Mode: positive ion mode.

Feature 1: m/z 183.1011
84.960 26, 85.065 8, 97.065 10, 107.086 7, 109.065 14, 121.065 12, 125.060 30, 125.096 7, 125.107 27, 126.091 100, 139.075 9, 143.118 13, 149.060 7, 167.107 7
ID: Likely formula C10H14O3 ([M+H]+, ion C10H15O3+). Some main peaks are unassigned, so the spectrum may be mixed. Eluted at 0.8 min.

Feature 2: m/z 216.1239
56.965 90, 71.050 51 "C4H7O+", 86.097 76, 95.049 60 "C6H7O+", 99.044 87 "C5H7O2+", 109.065 59 "C7H9O+", 111.080 58 "C7H11O+", 127.112 49 "C8H15O+", 139.075 50 "C8H11O2+", 155.107 47 "C9H15O2+", 171.013 73, 181.086 83 "C10H13O3+", 189.044 100, 199.096 51 "C10H15O4+"
ID: Ion formula C10H18NO4+; adduct and structure open. This scan alone may not settle the call. (p = 0.93). Eluted at 0.8 min.

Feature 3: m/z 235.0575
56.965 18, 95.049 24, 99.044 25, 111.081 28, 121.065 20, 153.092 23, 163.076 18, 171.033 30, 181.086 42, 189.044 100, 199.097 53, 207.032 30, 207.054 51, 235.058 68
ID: Ion formula probably C10H12NaO5+. This scan alone may not settle the call. Some main peaks are unassigned, so the spectrum may be mixed. Eluted at 0.8 min.

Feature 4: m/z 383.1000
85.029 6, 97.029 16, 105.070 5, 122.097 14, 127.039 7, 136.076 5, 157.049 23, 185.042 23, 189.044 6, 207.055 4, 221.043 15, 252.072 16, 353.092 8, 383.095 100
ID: Low-mass fragments fit 136.076 C8H10NO+, 122.097 C8H12N+, 105.070 C8H9+, 85.029 C4H5O2+. Often a marker: 136.076 (tyrosine immonium); isomers are possible. Eluted at 0.8 min.

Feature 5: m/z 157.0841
55.018 7 "C3H3O+", 56.965 9, 69.070 6 "C5H9+", 93.070 7, 97.008 5, 97.029 6, 97.065 100 "C6H9O+", 99.044 5, 106.992 6, 111.044 8, 111.081 29, 125.003 15, 139.075 34, 157.084 50 "C6H14NaO3+ precursor"
ID: Ion formula probably C6H14NaO3+. This scan alone may not settle the call. (p = 0.69). Eluted at 0.8 min.

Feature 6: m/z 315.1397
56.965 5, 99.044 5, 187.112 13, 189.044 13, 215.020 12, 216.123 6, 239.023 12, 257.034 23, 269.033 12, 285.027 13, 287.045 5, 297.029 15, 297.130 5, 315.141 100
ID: Mass differences fit H2O to 297.130. Eluted at 0.8 min.

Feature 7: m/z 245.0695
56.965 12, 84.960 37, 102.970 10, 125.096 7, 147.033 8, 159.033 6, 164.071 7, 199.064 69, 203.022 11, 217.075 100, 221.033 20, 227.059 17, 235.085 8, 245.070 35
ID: Reads as metal adduct ion. (p = 0.62). Eluted at 0.8 min.

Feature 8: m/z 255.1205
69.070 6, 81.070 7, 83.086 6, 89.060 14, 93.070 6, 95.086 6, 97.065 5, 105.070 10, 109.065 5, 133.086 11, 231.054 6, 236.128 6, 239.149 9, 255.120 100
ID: Low-mass fragments fit 105.070 C8H9+, 95.086 C7H11+, 93.070 C7H9+, 89.060 C4H9O2+, 83.086 C6H11+, 81.070 C6H9+, 69.070 C5H9+. Often a marker: 89.060 (polyethylene glycol unit); isomers are possible. Eluted at 0.8 min.

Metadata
Source: Homo sapiens
Acquired on: Q Exactive
Sample: material: vagina; extract: ethanol-water (9:1); clinical group: healthy; method: C18 positive ESI, Q Exactive
Dataset: Amerindians UrbanizationGradient
